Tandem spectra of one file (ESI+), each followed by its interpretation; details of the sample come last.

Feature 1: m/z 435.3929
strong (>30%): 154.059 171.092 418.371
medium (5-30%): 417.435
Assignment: The ion is C27H51N2O2+. A better scan would help confirm this. Eluted at 23.4 min.

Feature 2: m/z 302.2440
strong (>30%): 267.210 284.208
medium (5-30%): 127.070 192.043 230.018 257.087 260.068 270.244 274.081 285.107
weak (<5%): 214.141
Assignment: The ion is C18H33NNaO+. This ion alone may not settle the call. Eluted at 23.4 min.

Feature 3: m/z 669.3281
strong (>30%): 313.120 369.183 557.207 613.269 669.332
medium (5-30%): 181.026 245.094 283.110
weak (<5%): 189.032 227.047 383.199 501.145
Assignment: Losses from the precursor: C4H8 to 613.269. Candidate ion formulas, none certain: C41H46N2NaO5+, score 0.19. Eluted at 23.4 min.

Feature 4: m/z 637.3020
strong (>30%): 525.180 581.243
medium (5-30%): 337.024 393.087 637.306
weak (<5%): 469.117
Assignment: Losses from the precursor: C4H8 to 581.243. Candidate ion formulas, none certain: C27H50NaO15+, score 0.69; C29H49O15+, score 0.19; C33H49O10S+, score 0.09. The first would be C27H50O15 as [M+Na]+. Under C27H50NaO15+: fragment formulas: 581.243 C23H42NaO15+, 525.180 C19H34NaO15+, 469.117 C15H26NaO15+, 393.087 C11H21O15+, 337.024 C7H13O15+. Eluted at 23.6 min.

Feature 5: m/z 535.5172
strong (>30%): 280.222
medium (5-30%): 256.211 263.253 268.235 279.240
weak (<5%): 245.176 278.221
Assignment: Best ion formula, uncertain: C34H67N2O2+. A better scan would help confirm this. Much of the strong signal is not assigned to this ion. Eluted at 23.6 min.

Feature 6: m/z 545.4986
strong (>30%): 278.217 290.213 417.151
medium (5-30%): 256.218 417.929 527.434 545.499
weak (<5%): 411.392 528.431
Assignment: Best ion formula, uncertain: C33H66N2NaO2+. This ion alone may not settle the call. Much of the strong signal is not assigned to this ion. Eluted at 23.6 min.

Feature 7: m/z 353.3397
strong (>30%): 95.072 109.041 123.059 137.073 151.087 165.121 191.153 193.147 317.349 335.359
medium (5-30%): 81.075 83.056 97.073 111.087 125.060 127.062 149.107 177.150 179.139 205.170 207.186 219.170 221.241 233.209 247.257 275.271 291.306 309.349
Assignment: The ion is C23H45O2+. A better scan would help confirm this. Much of the strong signal is not assigned to this ion. Eluted at 23.7 min.

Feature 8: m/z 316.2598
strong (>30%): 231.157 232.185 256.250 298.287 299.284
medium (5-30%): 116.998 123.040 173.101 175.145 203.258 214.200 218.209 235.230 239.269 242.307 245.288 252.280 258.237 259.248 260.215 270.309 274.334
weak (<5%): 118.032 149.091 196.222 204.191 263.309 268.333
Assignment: Best ion formula, uncertain: C19H35NNaO+. This ion alone may not settle the call. Much of the strong signal is not assigned to this ion. Eluted at 23.7 min.

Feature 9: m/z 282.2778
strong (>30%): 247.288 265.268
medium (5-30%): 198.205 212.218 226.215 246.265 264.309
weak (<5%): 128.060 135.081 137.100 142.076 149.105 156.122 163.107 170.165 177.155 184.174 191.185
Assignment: Best ion formula, uncertain: C18H36NO+. Much of the strong signal is not assigned to this ion. Eluted at 23.8 min.

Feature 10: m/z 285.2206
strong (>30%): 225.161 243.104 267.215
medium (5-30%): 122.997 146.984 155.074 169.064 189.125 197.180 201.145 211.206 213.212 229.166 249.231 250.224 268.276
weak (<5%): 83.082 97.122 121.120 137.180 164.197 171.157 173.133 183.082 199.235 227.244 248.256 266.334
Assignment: The ion is C20H29O+. A better scan would help confirm this. Much of the strong signal is not assigned to this ion. Eluted at 23.9 min.

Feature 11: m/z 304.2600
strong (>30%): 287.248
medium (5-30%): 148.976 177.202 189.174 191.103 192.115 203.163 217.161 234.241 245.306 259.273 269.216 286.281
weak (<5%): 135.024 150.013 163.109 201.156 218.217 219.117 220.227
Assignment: The ion is C18H35NNaO+. This ion alone may not settle the call. Much of the strong signal is not assigned to this ion. Eluted at 23.9 min.

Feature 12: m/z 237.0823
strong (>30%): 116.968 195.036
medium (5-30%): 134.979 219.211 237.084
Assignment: Likely calcium adduct ion: CaC8H21O3S+. (p = 0.93). Eluted at 23.9 min.

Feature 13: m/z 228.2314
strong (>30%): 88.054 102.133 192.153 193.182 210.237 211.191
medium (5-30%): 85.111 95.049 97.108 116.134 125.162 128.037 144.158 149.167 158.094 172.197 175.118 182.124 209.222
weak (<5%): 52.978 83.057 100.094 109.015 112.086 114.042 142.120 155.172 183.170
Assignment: Best ion formula, uncertain: C14H30NO+. Much of the strong signal is not assigned to this ion. Eluted at 24.0 min.

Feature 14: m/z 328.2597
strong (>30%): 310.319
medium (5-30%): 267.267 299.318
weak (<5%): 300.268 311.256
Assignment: The ion is C20H35NNaO+. This ion alone may not settle the call. Much of the strong signal is not assigned to this ion. Eluted at 24.0 min.

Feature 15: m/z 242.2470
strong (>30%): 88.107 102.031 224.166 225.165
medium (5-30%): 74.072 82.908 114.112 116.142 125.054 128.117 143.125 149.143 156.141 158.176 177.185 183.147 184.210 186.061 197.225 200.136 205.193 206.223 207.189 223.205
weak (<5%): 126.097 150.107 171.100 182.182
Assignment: Best ion formula, uncertain: C15H32NO+. Much of the strong signal is not assigned to this ion. Eluted at 24.0 min.

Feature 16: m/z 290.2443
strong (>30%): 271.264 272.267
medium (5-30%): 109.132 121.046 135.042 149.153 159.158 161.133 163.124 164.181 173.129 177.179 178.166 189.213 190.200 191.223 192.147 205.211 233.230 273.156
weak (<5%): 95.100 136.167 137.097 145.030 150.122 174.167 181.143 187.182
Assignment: Best ion formula, uncertain: C17H33NNaO+. This ion alone may not settle the call. Much of the strong signal is not assigned to this ion. Eluted at 24.1 min.

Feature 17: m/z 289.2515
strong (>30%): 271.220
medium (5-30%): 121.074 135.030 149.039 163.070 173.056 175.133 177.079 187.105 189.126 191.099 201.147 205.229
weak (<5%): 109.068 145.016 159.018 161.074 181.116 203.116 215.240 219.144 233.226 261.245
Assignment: The ion is C20H33O+. A better scan would help confirm this. Much of the strong signal is not assigned to this ion. Eluted at 24.1 min.

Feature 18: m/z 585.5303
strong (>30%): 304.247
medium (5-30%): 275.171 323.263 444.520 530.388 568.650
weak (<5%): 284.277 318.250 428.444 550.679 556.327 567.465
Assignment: The ion is C36H70N2NaO2+. This ion alone may not settle the call. Eluted at 24.3 min.

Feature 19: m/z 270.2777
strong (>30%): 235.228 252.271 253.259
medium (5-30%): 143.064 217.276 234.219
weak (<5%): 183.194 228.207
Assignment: Best ion formula, uncertain: C17H36NO+. Much of the strong signal is not assigned to this ion. Eluted at 24.4 min.

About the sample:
Source: Homo sapiens
Acquired on: LTQ Orbitrap Velos
Study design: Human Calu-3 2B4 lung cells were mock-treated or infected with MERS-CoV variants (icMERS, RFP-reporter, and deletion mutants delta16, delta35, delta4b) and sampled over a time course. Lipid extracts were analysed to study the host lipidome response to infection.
Method: lipidomics, positive mode
Material: Calu-3 2B4 cells
Time: 18 hours
Treatment: MERS-CoV expressing RFP infection
Dataset: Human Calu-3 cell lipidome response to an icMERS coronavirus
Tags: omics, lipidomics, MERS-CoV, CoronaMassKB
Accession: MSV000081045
